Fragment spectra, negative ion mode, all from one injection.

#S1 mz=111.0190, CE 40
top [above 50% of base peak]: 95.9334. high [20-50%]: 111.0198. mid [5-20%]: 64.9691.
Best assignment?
Likely inorganic or metal-containing ion. The spectrum may be mixed. tR 104 s.

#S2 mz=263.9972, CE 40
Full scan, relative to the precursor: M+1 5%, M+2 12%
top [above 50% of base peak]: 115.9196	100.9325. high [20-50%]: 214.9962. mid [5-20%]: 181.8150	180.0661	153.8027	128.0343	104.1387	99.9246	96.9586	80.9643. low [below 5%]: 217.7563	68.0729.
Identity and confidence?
Likely inorganic or metal-containing ion. tR 104 s.

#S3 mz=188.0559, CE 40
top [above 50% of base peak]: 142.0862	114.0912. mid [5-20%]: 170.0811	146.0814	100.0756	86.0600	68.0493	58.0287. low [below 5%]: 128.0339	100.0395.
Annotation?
The ion is C7H10NO5-. The spectrum may be mixed. tR 104 s.
